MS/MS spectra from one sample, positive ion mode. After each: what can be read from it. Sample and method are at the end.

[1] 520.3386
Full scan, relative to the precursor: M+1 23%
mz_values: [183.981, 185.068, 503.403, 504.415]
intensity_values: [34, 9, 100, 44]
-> Ion formula probably C26H51NO7P+. A better scan would help confirm this. Some main peaks are unassigned, so the spectrum may be mixed. Observed at 83.4 min. Collision energy 35.

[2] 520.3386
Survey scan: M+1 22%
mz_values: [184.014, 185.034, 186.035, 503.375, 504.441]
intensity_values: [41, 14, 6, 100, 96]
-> Ion formula probably C26H51NO7P+. A better scan would help confirm this. Some main peaks are unassigned, so the spectrum may be mixed. Observed at 83.4 min. Collision energy 35.

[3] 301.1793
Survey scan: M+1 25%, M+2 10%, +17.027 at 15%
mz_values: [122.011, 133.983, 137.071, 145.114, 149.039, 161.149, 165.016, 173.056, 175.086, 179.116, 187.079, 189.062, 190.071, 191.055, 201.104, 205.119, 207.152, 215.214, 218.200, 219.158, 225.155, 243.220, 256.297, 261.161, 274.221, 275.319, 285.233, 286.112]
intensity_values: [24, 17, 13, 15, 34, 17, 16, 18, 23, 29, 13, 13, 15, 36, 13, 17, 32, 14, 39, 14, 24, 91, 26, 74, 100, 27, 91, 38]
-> Low-mass fragments fit 137.071 C7H9N2O+. No formula scored well. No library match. Observed at 83.4 min. Collision energy 35.

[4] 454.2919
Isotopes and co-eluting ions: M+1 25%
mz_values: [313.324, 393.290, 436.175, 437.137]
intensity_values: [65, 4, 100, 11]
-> Ion formula probably C21H45NO7P+. Some main peaks are unassigned, so the spectrum may be mixed. Observed at 83.4 min. Collision energy 35.

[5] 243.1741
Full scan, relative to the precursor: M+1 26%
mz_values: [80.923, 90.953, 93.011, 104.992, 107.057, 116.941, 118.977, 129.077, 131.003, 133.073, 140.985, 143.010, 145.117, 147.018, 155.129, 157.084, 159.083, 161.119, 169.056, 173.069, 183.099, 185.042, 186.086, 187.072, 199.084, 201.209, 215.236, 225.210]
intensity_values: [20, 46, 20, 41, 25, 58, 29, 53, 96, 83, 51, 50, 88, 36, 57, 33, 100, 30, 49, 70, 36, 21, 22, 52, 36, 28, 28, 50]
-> No formula scored well. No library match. Observed at 83.5 min. Collision energy 35.

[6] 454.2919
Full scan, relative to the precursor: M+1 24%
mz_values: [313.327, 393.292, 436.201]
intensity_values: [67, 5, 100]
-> Ion formula probably C21H45NO7P+. A better scan would help confirm this. Some main peaks are unassigned, so the spectrum may be mixed. Observed at 83.5 min. Collision energy 35.

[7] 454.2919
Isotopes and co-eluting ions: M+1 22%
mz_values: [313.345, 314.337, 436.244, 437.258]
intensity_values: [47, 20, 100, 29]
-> Ion formula probably C21H45NO7P+. A better scan would help confirm this. Some main peaks are unassigned, so the spectrum may be mixed. Observed at 83.5 min. Collision energy 35.

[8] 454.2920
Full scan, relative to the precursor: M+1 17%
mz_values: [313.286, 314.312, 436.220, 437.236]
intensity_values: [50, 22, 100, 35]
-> Ion formula probably C21H45NO7P+. A better scan would help confirm this. Some main peaks are unassigned, so the spectrum may be mixed. Observed at 83.6 min. Collision energy 35.

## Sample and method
Listed for the study as a whole: Petroselinum crispum, blank sample
Acquired on: LTQ-FT (Thermo Fisher Scientific)
Run details: organism: Petroselinum crispum; cultivar: Paramount; treatment: cultivation shelf grown
Study: LC-MS analysis of parsley
